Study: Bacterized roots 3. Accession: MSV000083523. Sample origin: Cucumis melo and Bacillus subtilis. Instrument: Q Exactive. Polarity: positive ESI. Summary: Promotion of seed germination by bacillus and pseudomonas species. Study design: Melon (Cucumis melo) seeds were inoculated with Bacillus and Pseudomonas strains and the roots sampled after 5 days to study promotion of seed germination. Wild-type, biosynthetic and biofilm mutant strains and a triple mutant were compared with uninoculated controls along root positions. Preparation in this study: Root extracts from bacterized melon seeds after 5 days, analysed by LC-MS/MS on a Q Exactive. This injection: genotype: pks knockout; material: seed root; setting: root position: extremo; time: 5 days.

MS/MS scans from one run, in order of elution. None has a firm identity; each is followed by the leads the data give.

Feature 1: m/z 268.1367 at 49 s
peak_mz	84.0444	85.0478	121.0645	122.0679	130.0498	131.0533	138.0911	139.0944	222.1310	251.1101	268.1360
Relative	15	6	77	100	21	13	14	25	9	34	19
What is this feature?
[M+H]+ of C13H18N2O4; best candidate, uncertain: gamma-glutamyltyramine, NC(CCC(=O)NCCc1ccc(O)cc1)C(=O)O. Likely class: Carboxylic acids and derivatives. The selected precursor is its M+1 isotope peak. Estimated probability 0.57.

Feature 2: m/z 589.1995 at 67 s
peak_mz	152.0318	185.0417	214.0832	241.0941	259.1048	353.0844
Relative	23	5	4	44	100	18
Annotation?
Ion formula probably C30H27F2N6O5+. Estimated probability 0.58.
Assigned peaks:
152.0318 C5H4N4O2+•
214.0832 C5H13FN3O5+
259.1048 C15H13F2N2+

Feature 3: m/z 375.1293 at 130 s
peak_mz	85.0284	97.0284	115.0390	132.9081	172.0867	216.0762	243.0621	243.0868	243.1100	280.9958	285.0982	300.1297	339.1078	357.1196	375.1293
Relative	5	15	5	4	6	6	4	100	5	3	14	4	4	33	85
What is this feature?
C17H19N4O6+; most likely C17H18N4O6 as [M+H]+. No structure assigned. Likely class: Pteridines and derivatives. Estimated probability 0.96.
Assigned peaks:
85.0284 C4H5O2+
97.0284 C5H5O2+
115.0390 C5H7O3+
172.0867 C10H10N3+
216.0762 C11H10N3O2+
243.0621 C9H11N2O6+
243.0868 C12H11N4O2+
285.0982 C14H13N4O3+ (loss of C3H6O3)
357.1196 C17H17N4O5+ (loss of H2O)
375.1293 precursor
Candidates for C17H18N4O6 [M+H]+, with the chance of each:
Vitamin B2 aldehyde, Cc1cc2nc3c(=O)[nH]c(=O)nc-3n(CC(O)C(O)C(O)C=O)c2cc1C, p=30%
Cc1cc2nc3c(=O)[nH]c(=O)nc-3n(CC3OC(O)C(O)C3O)c2cc1C, p=14%
something else, p=56%

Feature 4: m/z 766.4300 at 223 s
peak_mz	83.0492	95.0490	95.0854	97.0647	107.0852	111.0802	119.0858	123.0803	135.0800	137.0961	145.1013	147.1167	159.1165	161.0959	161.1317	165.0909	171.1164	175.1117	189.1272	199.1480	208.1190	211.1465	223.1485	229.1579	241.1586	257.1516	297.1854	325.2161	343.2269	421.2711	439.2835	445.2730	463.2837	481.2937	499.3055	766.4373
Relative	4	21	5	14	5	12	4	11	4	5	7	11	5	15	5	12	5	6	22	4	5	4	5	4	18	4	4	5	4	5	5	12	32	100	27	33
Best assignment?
Fragments with one fitting formula: 161.1317 C12H17+, 147.1167 C11H15+, 145.1013 C11H13+, 123.0803 C8H11O+, 107.0852 C8H11+, 97.0647 C6H9O+.

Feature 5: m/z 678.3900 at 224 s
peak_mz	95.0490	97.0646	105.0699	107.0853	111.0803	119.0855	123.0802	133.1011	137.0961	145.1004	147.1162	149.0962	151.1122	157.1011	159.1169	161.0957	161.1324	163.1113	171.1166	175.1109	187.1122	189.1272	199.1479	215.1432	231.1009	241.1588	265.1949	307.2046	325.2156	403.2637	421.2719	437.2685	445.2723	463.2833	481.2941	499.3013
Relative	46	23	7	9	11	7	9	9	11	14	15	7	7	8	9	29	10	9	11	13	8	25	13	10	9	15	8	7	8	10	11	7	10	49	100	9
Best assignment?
Fragments with one fitting formula: 171.1166 C13H15+, 161.1324 C12H17+, 159.1169 C12H15+, 157.1011 C12H13+, 151.1122 C10H15O+, 149.0962 C10H13O+, 147.1162 C11H15+, 145.1004 C11H13+, 137.0961 C9H13O+, 133.1011 C10H13+, 119.0855 C9H11+, 111.0803 C7H11O+, 107.0853 C8H11+, 105.0699 C8H9+.

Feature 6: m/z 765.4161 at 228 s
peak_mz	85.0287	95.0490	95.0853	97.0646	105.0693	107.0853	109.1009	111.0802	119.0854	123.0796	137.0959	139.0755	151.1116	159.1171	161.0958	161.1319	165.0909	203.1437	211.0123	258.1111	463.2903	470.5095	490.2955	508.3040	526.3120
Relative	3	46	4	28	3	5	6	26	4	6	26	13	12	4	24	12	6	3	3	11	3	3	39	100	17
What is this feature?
Fragments with one fitting formula: 161.1319 C12H17+, 151.1116 C10H15O+, 137.0959 C9H13O+, 109.1009 C8H13+, 107.0853 C8H11+, 95.0490 C6H7O+. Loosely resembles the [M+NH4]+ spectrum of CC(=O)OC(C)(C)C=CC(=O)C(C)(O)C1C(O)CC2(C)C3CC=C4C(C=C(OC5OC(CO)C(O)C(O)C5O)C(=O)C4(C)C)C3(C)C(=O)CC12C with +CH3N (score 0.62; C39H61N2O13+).

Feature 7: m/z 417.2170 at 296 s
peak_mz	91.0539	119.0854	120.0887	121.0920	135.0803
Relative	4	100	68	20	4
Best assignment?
Candidate ion formulas, none certain: C26H29N2O3+ (83% of fragment height). Top candidate: [M+H]+ of C26H28N2O3. If C26H29N2O3+: main product ions: 119.0854 C9H11+, 91.0539 C7H7+.

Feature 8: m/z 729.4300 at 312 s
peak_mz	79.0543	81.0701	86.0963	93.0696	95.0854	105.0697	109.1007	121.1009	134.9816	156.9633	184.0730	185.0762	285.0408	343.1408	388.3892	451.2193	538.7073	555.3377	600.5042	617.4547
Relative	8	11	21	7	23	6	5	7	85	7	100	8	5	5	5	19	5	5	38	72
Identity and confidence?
Fragments with one fitting formula: 121.1009 C9H13+, 105.0697 C8H9+, 95.0854 C7H11+, 93.0696 C7H9+, 86.0963 C5H12N+, 81.0701 C6H9+, 79.0543 C6H7+.

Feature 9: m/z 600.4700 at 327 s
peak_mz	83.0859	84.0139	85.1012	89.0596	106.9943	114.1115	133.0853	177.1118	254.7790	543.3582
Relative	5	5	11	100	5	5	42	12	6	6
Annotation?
[M+NH4]+ of C30H62O10; probably Polidocanol, CCCCCCCCCCCCOCCOCCOCCOCCOCCOCCOCCOCCOCCO or a near isomer. Estimated probability 0.85.
Assigned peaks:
83.0859 C6H11+
85.1012 C6H13+
89.0596 C4H9O2+
133.0853 C6H13O3+
177.1118 C8H17O4+
Candidates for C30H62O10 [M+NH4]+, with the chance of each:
Polidocanol, CCCCCCCCCCCCOCCOCCOCCOCCOCCOCCOCCOCCOCCO, p=85%
something else, p=15%

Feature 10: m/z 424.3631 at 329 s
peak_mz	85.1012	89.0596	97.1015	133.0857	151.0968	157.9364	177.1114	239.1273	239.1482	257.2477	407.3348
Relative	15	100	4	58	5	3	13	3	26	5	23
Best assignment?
[M+NH4]+ of C22H46O6; probably Laureth-5, CCCCCCCCCCCCOCCOCCOCCOCCOCCO or a near isomer. Likely class: Organooxygen compounds. Estimated probability 0.81.
Assigned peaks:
85.1012 C6H13+
97.1015 C7H13+
151.0968 C6H15O4+
239.1482 C10H23O6+
407.3348 C22H47O6+ (loss of NH3)
Candidates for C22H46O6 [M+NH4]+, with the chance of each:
Laureth-5, CCCCCCCCCCCCOCCOCCOCCOCCOCCO, p=81%
something else, p=19%

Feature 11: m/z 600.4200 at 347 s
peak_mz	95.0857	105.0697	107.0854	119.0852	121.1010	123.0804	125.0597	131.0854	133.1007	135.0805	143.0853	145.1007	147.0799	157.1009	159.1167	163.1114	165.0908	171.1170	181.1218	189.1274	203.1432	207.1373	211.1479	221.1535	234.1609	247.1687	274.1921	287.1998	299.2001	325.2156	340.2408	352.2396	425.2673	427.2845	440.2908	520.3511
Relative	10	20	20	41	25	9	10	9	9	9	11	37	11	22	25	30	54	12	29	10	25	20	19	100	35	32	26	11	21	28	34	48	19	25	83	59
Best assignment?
Fragments with one fitting formula: 171.1170 C13H15+, 159.1167 C12H15+, 157.1009 C12H13+, 145.1007 C11H13+, 143.0853 C11H11+, 135.0805 C9H11O+, 133.1007 C10H13+, 131.0854 C10H11+, 125.0597 C7H9O2+, 123.0804 C8H11O+, 121.1010 C9H13+, 119.0852 C9H11+, 107.0854 C8H11+, 105.0697 C8H9+, 95.0857 C7H11+.

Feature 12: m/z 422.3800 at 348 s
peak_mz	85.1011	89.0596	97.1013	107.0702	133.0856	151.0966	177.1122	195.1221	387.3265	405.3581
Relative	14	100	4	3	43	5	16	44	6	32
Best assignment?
Fragments with one fitting formula: 89.0596 C4H9O2+, 85.1011 C6H13+. Often a marker: 89.0596 (polyethylene glycol unit); isomers are possible.

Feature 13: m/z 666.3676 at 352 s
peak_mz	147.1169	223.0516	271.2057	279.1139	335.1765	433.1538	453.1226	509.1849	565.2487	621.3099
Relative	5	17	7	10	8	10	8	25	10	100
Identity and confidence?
Mass differences fit C2H7N to 621.3099. Fragments with one fitting formula: 147.1169 C11H15+.

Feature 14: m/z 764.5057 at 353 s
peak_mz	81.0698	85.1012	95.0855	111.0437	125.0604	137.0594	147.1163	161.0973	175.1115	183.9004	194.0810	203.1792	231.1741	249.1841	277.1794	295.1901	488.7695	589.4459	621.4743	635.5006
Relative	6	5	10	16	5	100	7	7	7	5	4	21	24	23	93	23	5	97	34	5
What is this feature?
Fragments with one fitting formula: 147.1163 C11H15+, 95.0855 C7H11+, 85.1012 C6H13+, 81.0698 C6H9+.

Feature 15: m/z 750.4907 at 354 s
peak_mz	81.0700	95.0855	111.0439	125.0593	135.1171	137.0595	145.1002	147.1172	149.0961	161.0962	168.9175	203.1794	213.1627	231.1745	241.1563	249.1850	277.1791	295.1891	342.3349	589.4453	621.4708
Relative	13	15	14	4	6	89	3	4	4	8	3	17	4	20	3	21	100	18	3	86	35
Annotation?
Fragments with one fitting formula: 135.1171 C10H15+, 95.0855 C7H11+, 81.0700 C6H9+. Candidate ion formulas, none certain: C38H73NO11P+ (100% of fragment height).

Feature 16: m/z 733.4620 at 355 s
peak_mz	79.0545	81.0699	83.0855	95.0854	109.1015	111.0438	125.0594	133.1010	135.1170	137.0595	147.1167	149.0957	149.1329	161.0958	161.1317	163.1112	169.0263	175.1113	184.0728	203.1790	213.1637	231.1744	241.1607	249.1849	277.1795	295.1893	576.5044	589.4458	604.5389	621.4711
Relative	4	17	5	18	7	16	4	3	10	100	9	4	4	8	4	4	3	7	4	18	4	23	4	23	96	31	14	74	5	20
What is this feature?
Fragments with one fitting formula: 147.1167 C11H15+, 135.1170 C10H15+, 109.1015 C8H13+, 95.0854 C7H11+, 81.0699 C6H9+. Candidate ion formulas, none certain: C38H70O11P+ (98% of fragment height); C40H65N2O10+ (93% of fragment height).
